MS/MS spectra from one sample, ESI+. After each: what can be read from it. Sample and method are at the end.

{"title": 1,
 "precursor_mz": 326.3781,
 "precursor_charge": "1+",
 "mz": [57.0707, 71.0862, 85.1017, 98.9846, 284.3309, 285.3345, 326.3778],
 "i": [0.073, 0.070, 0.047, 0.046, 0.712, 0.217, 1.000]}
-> The ion is C22H48N+. RT 316 s.

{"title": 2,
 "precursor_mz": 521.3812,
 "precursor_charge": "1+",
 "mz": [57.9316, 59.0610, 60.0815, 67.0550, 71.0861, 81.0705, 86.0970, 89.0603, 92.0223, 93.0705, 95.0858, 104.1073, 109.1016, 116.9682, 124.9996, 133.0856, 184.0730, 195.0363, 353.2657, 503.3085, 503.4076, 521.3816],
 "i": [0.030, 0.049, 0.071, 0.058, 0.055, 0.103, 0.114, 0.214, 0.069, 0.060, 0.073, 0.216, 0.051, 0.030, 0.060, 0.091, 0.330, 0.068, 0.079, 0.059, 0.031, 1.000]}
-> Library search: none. No confident formula. Small ions: 109.1016 C8H13+, 104.1073 C5H14NO+, 95.0858 C7H11+, 93.0705 C7H9+, 89.0603 C4H9O2+, 86.0970 C5H12N+, 81.0705 C6H9+, 71.0861 C5H11+, 67.0550 C5H7+, 60.0815 C3H10N+, 59.0610 C2H7N2+. Often a marker: 104.1073 (choline), 89.0603 (polyethylene glycol unit); isomers are possible. RT 316 s.

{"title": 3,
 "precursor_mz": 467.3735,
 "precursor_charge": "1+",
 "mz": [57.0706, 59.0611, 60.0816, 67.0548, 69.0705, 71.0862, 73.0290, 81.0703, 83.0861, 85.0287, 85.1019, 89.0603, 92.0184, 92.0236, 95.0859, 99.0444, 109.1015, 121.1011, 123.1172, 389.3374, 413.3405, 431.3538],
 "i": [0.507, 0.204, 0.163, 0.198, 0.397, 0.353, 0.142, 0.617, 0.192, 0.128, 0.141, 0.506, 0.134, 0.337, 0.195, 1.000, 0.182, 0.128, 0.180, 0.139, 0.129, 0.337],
 "label": ["C4H9+", "", "", "C5H7+", "C5H9+", "C5H11+", "C3H5O2+", "C6H9+", "C6H11+", "C4H5O2+", "C6H13+", "", "", "", "C7H11+", "C5H7O2+", "C8H13+", "C9H13+", "C9H15+", "", "", "C28H47O3+ (loss of 2 H2O)"]}
-> The ion is C28H51O5+. This scan alone may not settle the call. (p = 0.93). RT 317 s.

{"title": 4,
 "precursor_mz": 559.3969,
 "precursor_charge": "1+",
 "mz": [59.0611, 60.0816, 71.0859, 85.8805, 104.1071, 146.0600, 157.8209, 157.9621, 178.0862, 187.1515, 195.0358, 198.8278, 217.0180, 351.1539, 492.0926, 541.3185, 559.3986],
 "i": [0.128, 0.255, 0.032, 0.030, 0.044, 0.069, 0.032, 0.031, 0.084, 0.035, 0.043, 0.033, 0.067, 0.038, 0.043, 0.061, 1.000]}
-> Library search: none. No confident formula. Small ions: 104.1071 C5H14NO+, 71.0859 C5H11+, 59.0611 C2H7N2+. Often a marker: 104.1071 (choline); isomers are possible. RT 317 s.

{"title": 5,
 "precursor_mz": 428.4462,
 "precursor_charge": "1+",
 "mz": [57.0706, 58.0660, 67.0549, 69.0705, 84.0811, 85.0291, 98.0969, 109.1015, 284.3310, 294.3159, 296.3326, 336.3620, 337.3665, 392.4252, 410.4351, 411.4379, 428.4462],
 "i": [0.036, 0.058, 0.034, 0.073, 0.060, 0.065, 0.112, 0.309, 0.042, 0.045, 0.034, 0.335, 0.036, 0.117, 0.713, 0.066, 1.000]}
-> C27H58NO2+; most likely C27H57NO2 as [M+H]+. No structure assigned. RT 318 s.

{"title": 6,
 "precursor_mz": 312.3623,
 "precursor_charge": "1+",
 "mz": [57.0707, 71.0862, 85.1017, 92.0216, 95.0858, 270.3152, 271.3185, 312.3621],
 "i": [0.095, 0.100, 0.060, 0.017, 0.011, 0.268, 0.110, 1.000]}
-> The ion is C21H46N+. RT 319 s.

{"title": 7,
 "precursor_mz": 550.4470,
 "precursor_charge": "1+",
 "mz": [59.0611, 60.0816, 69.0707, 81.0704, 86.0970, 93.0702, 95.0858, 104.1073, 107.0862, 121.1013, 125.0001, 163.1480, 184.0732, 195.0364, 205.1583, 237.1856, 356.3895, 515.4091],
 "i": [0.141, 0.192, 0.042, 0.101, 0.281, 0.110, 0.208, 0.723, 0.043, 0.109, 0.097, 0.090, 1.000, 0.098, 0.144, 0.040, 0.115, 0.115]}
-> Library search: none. No confident formula. Small ions: 121.1013 C9H13+, 104.1073 C5H14NO+, 95.0858 C7H11+, 93.0702 C7H9+, 86.0970 C5H12N+, 81.0704 C6H9+, 59.0611 C2H7N2+. Often a marker: 104.1073 (choline); isomers are possible. RT 319 s.

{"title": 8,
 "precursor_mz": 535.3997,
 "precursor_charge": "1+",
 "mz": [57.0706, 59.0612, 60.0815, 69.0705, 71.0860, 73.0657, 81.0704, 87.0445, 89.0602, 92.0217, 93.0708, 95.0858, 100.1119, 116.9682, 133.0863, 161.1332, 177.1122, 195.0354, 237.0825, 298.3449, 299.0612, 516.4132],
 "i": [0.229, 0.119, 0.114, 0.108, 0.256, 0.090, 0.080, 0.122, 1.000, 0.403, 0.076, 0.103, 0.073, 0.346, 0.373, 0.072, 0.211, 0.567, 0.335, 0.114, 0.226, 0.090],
 "label": ["C4H9+", "", "", "C5H9+", "C5H11+", "C4H9O+", "C6H9+", "C4H7O2+", "", "", "C7H9+", "C7H11+", "", "", "", "C12H17+", "", "", "", "", "", ""]}
-> Best ion formula, uncertain: C32H55O6+. (p = 0.80). RT 319 s.

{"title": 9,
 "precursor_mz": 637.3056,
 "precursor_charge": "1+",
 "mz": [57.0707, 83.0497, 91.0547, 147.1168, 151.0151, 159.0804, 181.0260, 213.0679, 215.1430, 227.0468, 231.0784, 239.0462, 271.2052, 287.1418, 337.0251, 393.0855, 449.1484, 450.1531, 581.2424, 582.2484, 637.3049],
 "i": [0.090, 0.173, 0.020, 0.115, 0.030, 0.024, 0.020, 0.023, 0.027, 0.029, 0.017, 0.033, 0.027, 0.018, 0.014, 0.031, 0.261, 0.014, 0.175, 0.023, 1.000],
 "label": ["C4H9+", "C5H7O+", "C7H7+", "C11H15+", "C4H8O4P+", "C11H11O+", "C5H10O5P+", "C10H14O3P+", "C15H19O+", "C10H12O4P+", "C10H16O4P+", "", "", "C14H24O4P+", "C11H15O8P2+", "", "", "", "C29H43O8P2+ (loss of C4H8)", "", "C33H51O8P2+ (precursor)"]}
-> C33H51O8P2+; most likely C33H50O8P2 as [M+H]+. No structure assigned. (p = 0.76). RT 320 s.
Ranked candidates for C33H50O8P2 [M+H]+: CC(C)(C)c1ccc(OP2(=O)OCC3(CO2)COP(=O)(Oc2ccc(C(C)(C)C)cc2C(C)(C)C)OC3)c(C(C)(C)C)c1 43%; not listed 57%

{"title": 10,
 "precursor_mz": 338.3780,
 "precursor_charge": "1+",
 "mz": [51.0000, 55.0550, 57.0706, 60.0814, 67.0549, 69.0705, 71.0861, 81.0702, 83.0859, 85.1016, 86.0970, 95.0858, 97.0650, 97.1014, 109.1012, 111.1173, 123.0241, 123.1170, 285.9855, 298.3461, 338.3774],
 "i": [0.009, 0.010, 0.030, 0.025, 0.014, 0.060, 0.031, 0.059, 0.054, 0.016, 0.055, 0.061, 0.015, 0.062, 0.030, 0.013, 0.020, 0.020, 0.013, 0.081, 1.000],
 "label": ["", "C4H7+", "C4H9+", "C3H10N+", "C5H7+", "C5H9+", "C5H11+", "C6H9+", "C6H11+", "C6H13+", "C5H12N+", "C7H11+", "", "C7H13+", "C8H13+", "C8H15+", "", "C9H15+", "", "", "C23H48N+ (precursor)"]}
-> The ion is C23H48N+. (p = 0.92). RT 320 s.

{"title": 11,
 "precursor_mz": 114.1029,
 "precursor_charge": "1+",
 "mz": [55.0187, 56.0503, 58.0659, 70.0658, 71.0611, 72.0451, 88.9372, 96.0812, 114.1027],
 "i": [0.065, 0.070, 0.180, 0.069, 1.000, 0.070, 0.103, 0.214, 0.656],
 "label": ["", "C3H6N+ (loss of C2H6N2)", "C3H8N+ (loss of C2H4N2)", "C4H8N+ (loss of CH4N2)", "C3H7N2+ (loss of C2H5N)", "", "", "", "C5H12N3+ (precursor)"]}
-> C5H12N3+; most likely C5H11N3 as [M+H]+. No structure assigned. (p = 0.73). RT 320 s.

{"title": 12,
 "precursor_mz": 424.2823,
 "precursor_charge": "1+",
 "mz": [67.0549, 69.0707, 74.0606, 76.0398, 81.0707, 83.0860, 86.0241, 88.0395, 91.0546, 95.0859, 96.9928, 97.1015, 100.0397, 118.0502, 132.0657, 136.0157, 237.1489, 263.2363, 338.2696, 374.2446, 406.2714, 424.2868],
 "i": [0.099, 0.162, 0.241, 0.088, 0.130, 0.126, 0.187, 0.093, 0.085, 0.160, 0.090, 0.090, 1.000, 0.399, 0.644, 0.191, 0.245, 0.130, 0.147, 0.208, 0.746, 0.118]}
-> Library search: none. Ranked ion formulas (unconfirmed): C20H43NO6P+, score 0.87; C25H39NNaO3+, score 0.08. Top candidate: [M+H]+ of C20H42NO6P. Under C20H43NO6P+: main product ions: 406.2714 C20H41NO5P+, 338.2696 C20H36NO3+, 136.0157 C3H7NO3P+, 132.0657 C5H10NO3+, 118.0502 C4H8NO3+, 100.0397 C4H6NO2+, 97.1015 C7H13+, 96.9928 C4HO3+, 95.0859 C7H11+, 91.0546 C7H7+, 88.0395 C3H6NO2+, 86.0241 C3H4NO2+, 83.0860 C6H11+, 81.0707 C6H9+, 76.0398 C2H6NO2+, 74.0606 C3H8NO+, 69.0707 C5H9+, 67.0549 C5H7+. RT 321 s.

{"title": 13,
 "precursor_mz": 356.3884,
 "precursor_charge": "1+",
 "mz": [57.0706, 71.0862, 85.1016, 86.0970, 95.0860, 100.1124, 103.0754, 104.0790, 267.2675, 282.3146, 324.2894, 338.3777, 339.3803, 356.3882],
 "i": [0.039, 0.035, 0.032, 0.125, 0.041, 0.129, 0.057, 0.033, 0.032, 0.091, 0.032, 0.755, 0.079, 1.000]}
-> C23H50NO+; most likely C23H49NO as [M+H]+. No structure assigned. RT 322 s.

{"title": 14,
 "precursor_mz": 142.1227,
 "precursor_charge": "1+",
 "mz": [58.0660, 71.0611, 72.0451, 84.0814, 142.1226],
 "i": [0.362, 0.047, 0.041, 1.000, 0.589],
 "label": ["C3H8N+ (loss of C5H8O)", "", "C3H6NO+ (loss of C5H10)", "C5H10N+ (loss of C3H6O)", "C8H16NO+ (precursor)"]}
-> C8H16NO+; most likely C8H15NO as [M+H]+. No structure assigned. (p = 0.72). RT 322 s.

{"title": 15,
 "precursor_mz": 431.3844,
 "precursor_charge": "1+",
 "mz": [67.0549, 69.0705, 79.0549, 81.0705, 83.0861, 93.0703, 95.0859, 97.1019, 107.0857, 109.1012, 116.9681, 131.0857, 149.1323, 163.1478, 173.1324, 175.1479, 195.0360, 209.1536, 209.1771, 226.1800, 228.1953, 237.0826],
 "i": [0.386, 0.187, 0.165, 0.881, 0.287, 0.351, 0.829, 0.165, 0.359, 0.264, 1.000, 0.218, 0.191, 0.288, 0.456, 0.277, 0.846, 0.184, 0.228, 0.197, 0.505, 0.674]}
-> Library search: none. No confident formula. Small ions: 173.1324 C13H17+, 131.0857 C10H11+, 109.1012 C8H13+, 107.0857 C8H11+, 97.1019 C7H13+, 95.0859 C7H11+, 93.0703 C7H9+, 83.0861 C6H11+, 81.0705 C6H9+, 79.0549 C6H7+, 69.0705 C5H9+, 67.0549 C5H7+. RT 322 s.

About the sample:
Sample origin: Homo sapiens
Instrument: Q-Exactive MS
Study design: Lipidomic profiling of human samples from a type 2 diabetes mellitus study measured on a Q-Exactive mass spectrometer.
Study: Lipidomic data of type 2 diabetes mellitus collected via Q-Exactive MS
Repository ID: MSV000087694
